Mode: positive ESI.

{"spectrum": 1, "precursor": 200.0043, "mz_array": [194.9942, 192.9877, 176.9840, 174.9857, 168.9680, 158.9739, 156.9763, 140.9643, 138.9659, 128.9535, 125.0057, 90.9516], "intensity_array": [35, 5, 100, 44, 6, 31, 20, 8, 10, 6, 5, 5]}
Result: Likely inorganic or metal-containing ion. Estimated probability 0.80. tR 10 s.

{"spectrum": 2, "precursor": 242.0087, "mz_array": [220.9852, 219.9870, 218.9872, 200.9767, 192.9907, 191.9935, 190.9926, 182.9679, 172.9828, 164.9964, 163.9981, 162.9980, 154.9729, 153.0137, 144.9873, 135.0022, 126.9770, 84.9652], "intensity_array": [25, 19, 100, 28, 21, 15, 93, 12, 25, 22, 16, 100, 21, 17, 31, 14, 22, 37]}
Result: Likely inorganic or metal-containing ion. Estimated probability 0.80. tR 20 s.

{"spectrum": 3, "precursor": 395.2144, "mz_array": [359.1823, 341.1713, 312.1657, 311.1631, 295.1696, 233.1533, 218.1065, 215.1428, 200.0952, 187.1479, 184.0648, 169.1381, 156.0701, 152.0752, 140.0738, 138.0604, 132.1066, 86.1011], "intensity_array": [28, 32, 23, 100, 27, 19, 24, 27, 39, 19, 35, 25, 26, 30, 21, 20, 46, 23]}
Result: Probably not a sample metabolite as such: calcium adduct ion, CaC15H37N3O4S+. Estimated probability 0.63. tR 119 s.

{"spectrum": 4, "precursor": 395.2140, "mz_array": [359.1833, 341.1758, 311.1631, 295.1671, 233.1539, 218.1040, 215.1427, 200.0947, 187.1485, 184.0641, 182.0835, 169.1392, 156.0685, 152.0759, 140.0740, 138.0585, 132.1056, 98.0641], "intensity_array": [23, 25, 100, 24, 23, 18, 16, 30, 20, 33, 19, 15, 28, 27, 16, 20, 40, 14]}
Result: Probably not a sample metabolite as such: calcium adduct ion, CaC15H37N3O4S+. Estimated probability 0.63. tR 86 s.

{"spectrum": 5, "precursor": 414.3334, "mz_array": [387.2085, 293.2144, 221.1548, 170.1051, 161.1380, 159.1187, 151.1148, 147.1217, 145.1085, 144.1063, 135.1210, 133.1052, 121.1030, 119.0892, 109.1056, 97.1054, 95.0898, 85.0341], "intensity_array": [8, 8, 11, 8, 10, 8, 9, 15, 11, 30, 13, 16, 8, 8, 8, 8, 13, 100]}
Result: Not annotated. tR 317 s.

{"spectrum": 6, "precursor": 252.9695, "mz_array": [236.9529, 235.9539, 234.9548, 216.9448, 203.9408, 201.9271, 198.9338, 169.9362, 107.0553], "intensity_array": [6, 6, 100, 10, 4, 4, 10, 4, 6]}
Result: Likely inorganic or metal-containing ion. Estimated probability 0.80. tR 105 s.

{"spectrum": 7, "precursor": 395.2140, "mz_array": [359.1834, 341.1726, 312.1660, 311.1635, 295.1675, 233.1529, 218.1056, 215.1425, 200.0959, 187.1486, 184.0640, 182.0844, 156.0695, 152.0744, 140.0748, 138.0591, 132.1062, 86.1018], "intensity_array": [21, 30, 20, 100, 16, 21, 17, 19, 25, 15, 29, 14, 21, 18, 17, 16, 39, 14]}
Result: Probably not a sample metabolite as such: calcium adduct ion, CaC15H37N3O4S+. Estimated probability 0.63. tR 104 s.

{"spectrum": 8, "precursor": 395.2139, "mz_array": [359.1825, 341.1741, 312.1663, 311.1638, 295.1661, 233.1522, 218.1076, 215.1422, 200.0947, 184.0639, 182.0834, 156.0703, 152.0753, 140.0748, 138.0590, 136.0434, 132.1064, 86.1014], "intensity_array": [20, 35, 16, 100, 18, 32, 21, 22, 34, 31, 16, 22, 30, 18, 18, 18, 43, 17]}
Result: Probably not a sample metabolite as such: calcium adduct ion, CaC15H37N3O4S+. Estimated probability 0.63. tR 88 s.

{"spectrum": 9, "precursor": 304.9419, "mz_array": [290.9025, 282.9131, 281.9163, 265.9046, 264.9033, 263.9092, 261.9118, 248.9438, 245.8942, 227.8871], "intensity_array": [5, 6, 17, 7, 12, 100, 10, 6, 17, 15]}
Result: Likely inorganic or metal-containing ion. Estimated probability 0.80. tR 14 s.

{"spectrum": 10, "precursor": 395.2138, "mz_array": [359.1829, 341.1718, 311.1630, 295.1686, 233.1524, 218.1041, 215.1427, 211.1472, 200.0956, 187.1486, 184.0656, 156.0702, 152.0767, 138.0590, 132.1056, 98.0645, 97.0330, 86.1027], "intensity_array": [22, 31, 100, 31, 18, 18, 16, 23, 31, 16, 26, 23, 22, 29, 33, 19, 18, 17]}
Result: Probably not a sample metabolite as such: calcium adduct ion, CaC15H37N3O4S+. Estimated probability 0.63. tR 78 s.

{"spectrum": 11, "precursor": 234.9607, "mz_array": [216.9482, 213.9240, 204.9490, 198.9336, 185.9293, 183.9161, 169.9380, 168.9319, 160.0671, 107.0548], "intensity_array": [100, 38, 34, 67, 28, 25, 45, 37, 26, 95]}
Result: Likely inorganic or metal-containing ion. Estimated probability 0.80. tR 120 s.

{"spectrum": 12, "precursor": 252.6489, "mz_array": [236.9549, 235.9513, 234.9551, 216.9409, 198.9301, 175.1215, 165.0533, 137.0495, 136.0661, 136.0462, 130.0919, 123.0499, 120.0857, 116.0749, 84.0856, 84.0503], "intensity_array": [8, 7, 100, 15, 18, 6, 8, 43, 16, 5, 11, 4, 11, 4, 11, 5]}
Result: Likely inorganic or metal-containing ion. Estimated probability 0.80. tR 61 s.

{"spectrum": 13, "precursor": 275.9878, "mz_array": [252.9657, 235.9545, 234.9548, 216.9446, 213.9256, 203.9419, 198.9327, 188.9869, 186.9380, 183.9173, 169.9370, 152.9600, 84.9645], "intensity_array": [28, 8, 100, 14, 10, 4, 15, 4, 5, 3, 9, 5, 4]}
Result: Likely inorganic or metal-containing ion. Estimated probability 0.80. tR 8 s.

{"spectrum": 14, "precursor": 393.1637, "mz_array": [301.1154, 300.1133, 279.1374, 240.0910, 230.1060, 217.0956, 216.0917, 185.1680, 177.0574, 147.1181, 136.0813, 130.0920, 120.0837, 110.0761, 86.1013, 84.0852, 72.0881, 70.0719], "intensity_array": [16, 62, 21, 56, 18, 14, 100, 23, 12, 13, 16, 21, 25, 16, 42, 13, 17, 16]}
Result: No confident match or formula. tR 197 s.

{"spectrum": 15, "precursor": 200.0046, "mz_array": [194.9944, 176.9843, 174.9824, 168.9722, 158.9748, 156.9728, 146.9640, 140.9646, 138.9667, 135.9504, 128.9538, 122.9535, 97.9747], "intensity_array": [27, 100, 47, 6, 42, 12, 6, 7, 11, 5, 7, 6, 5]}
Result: Likely inorganic or metal-containing ion. Estimated probability 0.80. tR 4 s.

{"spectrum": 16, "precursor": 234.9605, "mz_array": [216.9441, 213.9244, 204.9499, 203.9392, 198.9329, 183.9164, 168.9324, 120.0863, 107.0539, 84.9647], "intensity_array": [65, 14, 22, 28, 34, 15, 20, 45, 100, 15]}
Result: Likely inorganic or metal-containing ion. Estimated probability 0.80. tR 114 s.

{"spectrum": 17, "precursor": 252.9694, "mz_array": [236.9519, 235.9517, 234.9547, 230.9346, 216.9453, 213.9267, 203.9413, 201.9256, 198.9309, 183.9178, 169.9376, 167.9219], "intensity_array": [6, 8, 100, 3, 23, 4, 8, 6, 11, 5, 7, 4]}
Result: Likely inorganic or metal-containing ion. Estimated probability 0.80. tR 9 s.

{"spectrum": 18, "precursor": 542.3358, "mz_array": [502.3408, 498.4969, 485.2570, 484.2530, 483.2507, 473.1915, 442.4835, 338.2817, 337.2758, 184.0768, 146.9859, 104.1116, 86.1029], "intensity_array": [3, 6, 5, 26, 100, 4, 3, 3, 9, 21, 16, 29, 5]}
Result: Ranked ion formulas (unconfirmed): C28H48NO9+ (score 0.32, explains 51%). tR 393 s.

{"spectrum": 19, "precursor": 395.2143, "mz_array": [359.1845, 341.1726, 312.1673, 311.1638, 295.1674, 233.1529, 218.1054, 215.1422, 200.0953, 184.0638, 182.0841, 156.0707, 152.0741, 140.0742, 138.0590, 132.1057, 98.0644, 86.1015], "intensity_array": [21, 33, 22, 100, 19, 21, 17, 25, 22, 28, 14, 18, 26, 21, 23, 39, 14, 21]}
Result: Probably not a sample metabolite as such: calcium adduct ion, CaC15H37N3O4S+. Estimated probability 0.63. tR 120 s.

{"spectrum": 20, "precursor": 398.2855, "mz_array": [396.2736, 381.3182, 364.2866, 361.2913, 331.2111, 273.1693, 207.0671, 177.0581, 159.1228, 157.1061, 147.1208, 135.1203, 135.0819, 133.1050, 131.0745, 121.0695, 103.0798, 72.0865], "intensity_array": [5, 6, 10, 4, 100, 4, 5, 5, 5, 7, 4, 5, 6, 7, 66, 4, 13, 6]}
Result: Ranked ion formulas (unconfirmed): C21H40N3O2S+ (score 0.10, explains 60%). tR 273 s.

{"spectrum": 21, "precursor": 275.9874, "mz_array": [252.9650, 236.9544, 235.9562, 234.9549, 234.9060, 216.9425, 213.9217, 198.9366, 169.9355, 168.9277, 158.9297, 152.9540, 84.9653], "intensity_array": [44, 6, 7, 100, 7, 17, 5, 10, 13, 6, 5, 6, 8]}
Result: Likely inorganic or metal-containing ion. Estimated probability 0.80. tR 11 s.

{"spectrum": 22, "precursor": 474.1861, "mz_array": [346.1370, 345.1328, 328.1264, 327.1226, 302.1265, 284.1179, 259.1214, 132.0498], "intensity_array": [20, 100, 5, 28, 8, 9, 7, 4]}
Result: Not annotated. tR 165 s.

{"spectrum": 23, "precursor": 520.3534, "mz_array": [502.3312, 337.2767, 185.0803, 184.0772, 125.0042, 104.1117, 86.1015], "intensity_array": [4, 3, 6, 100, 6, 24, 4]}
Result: Ranked ion formulas (unconfirmed): C30H51NO4P+ (score 0.62, explains 66%). Top candidate: [M+H]+ of C30H50NO4P. tR 390 s.

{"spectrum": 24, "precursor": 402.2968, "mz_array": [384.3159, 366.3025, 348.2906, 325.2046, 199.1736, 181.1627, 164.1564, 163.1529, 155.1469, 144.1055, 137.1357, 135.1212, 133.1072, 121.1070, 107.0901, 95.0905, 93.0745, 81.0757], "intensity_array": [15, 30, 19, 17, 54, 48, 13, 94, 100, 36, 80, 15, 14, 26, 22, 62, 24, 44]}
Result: Unassigned. tR 293 s.

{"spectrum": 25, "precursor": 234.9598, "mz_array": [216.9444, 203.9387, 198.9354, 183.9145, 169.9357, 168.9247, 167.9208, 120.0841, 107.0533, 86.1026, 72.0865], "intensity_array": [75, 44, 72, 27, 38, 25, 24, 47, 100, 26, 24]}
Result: Likely inorganic or metal-containing ion. Estimated probability 0.80. tR 108 s.

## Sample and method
Species: Mus musculus
Instrument: impact
Method: LC-MS C18 positive ESI, maXis Impact
Time: day 21 post-infection
Latitude and longitude as deposited: 32.84 N, 117.26 W
Health: Chagas disease (infected)
Infection phase: post
Material: feces
Extract: 50% methanol
Treatment: Trypanosoma cruzi infection (CL+Luc)
